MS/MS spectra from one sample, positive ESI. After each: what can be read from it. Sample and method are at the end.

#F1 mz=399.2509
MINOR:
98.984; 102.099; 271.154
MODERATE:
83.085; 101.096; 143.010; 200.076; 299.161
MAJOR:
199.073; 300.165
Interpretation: [M+H]+ of C18H39O7P, probably Tri(butoxyethyl)phosphate, CCCCOCCOP(=O)(OCCOCCCC)OCCOCCCC. Class: Organic phosphoric acids and derivatives. Retention time: 611 s.
Structure candidates for C18H39O7P [M+H]+, most likely first: Tri(butoxyethyl)phosphate, CCCCOCCOP(=O)(OCCOCCCC)OCCOCCCC 0.87; tris[2-(2-methylpropoxy)ethyl] phosphate, CC(C)COCCOP(=O)(OCCOCC(C)C)OCCOCC(C)C 0.03; not listed 0.10

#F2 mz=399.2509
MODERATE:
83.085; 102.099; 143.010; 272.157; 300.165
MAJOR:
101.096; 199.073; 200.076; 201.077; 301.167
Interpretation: The ion is C18H40O7P+. A better scan would help confirm this. Retention time: 612 s.

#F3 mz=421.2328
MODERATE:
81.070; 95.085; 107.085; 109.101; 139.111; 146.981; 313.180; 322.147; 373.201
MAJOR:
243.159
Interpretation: [M+Na]+ of C18H39O7P, probably Tri(butoxyethyl)phosphate, CCCCOCCOP(=O)(OCCOCCCC)OCCOCCCC. Class: Organic phosphoric acids and derivatives. A better scan would help confirm this. Retention time: 613 s.
Structure candidates for C18H39O7P [M+Na]+, most likely first: Tri(butoxyethyl)phosphate, CCCCOCCOP(=O)(OCCOCCCC)OCCOCCCC 0.80; not listed 0.20

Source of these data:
MS platform: Orbitrap Fusion Lumos
Sample: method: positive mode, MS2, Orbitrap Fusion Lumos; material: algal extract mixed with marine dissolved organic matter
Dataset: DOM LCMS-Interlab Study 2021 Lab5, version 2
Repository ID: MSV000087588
